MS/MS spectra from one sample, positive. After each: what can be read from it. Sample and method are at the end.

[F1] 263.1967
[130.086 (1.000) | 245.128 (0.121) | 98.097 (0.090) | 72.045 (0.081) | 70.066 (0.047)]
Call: Ion C12H27N2O4+, likely [M+H]+ of C12H26N2O4; structure open. Retention time: 39 s.
Peak formulas, by exact mass: 70.066 C4H8N+; 72.045 C3H6NO+; 98.097 C6H12N+; 130.086 C6H12NO2+

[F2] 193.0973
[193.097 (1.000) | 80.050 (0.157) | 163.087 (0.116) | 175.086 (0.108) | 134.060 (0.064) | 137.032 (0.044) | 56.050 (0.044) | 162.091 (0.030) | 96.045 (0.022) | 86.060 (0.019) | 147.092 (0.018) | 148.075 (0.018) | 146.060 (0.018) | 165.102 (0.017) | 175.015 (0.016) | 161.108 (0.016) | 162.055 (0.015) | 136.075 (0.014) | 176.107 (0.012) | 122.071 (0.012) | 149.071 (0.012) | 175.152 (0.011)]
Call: Ion C10H13N2O2+, likely [M+H]+ of C10H12N2O2; structure open. Retention time: 38 s.
Peak formulas, by exact mass: 56.050 C3H6N+; 80.050 C5H6N+; 86.060 C4H8NO+; 96.045 C5H6NO+; 134.060 C8H8NO+; 136.075 C8H10NO+; 146.060 C9H8NO+; 147.092 C9H11N2+; 148.075 C9H10NO+; 149.071 C8H9N2O+; 162.055 C9H8NO2+; 163.087 C9H11N2O+; 165.102 C9H13N2O+; 175.086 C10H11N2O+; 193.097 C10H13N2O2+ (precursor)
Ranked candidates for C10H12N2O2 [M+H]+: 3-Hydroxycotinine, CN1C(=O)C(O)CC1c1cccnc1 (25%); something else (75%)

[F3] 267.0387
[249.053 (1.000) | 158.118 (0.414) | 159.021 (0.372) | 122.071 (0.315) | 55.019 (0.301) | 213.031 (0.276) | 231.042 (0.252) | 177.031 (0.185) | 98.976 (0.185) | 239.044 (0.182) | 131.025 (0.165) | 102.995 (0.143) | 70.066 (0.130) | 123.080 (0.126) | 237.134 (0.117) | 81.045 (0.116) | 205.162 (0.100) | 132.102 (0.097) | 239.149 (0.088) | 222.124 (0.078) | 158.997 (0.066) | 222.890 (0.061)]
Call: Precursor loses CO to 239.044. By mass alone: 122.071 C6H8N3+, 81.045 C4H5N2+, 70.066 C4H8N+. Retention time: 38 s.

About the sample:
Source given for the study: environmental samples
Instrument: Q Exactive HF
Preparation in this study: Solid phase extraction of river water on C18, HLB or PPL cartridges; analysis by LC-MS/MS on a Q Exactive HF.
This injection: material: river water dissolved organic matter; extract: HLB solid phase extraction
Dataset: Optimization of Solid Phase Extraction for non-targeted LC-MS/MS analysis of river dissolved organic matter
